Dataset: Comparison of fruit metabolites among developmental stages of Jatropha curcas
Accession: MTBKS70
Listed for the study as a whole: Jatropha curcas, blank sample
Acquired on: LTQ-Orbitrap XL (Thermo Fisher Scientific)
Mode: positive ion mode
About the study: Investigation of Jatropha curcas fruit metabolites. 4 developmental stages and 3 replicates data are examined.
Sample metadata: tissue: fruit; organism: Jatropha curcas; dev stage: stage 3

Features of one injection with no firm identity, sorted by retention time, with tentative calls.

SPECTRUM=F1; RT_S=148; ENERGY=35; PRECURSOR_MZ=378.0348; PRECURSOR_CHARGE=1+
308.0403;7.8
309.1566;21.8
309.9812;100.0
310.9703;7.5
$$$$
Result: Reads as inorganic or metal-containing ion. Estimated probability 0.80.

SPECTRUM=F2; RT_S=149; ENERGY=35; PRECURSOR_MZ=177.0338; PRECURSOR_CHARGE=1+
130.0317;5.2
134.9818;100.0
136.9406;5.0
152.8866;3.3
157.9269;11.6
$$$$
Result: Reads as inorganic or metal-containing ion. This scan alone may not settle the call. Estimated probability 0.78.

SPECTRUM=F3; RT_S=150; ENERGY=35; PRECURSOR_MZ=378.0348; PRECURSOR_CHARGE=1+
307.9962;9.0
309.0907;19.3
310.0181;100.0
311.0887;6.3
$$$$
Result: Reads as inorganic or metal-containing ion. This scan alone may not settle the call. Estimated probability 0.78.

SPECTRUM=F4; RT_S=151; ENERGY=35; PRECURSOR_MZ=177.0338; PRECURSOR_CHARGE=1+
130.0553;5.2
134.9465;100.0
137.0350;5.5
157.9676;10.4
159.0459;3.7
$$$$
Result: Reads as inorganic or metal-containing ion. This scan alone may not settle the call. Estimated probability 0.78.

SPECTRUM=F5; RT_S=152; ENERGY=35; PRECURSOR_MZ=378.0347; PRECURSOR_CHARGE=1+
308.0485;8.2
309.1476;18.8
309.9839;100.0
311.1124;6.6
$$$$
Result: Reads as inorganic or metal-containing ion. This scan alone may not settle the call. Estimated probability 0.78.

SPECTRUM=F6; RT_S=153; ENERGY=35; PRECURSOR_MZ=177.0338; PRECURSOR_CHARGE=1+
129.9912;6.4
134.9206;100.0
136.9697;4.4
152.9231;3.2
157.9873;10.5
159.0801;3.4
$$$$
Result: Reads as inorganic or metal-containing ion. This scan alone may not settle the call. Estimated probability 0.78.

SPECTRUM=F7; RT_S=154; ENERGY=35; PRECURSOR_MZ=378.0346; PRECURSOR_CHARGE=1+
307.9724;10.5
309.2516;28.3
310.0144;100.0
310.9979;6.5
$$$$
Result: Reads as inorganic or metal-containing ion. This scan alone may not settle the call. Estimated probability 0.78.

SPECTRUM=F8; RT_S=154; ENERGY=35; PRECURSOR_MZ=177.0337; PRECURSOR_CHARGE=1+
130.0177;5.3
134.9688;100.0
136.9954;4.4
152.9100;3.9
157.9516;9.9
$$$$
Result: Reads as inorganic or metal-containing ion. This scan alone may not settle the call. Estimated probability 0.78.

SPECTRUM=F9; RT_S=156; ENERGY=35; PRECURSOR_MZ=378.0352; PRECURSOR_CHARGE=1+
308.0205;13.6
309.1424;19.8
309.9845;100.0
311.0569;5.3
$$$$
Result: Reads as inorganic or metal-containing ion. This scan alone may not settle the call. Estimated probability 0.78.

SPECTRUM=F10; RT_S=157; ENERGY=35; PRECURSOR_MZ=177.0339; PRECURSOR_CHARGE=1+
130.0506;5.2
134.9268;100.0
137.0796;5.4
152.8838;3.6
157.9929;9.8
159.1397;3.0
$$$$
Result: Reads as inorganic or metal-containing ion. This scan alone may not settle the call. Estimated probability 0.78.

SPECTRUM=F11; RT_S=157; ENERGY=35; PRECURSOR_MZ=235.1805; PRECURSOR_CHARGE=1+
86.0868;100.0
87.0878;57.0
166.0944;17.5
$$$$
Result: Best ion formula, uncertain: C14H23N2O+. This scan alone may not settle the call. Some main peaks are unassigned, so the spectrum may be mixed.

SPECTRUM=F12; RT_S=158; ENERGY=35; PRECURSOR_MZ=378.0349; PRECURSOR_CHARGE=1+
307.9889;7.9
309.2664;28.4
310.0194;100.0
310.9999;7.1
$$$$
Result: Reads as inorganic or metal-containing ion. This scan alone may not settle the call. Estimated probability 0.78.

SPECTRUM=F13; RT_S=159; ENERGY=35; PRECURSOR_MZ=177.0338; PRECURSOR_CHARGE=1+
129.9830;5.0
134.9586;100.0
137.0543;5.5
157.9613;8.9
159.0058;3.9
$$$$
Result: Reads as inorganic or metal-containing ion. This scan alone may not settle the call. Estimated probability 0.78.

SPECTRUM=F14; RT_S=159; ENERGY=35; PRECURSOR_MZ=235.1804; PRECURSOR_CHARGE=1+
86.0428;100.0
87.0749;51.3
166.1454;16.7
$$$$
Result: Best ion formula, uncertain: C14H23N2O+. This scan alone may not settle the call. Some main peaks are unassigned, so the spectrum may be mixed.

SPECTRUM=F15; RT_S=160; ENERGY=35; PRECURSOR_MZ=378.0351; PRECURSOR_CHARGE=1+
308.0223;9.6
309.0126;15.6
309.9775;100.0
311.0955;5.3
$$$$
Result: Reads as inorganic or metal-containing ion. This scan alone may not settle the call. Estimated probability 0.78.
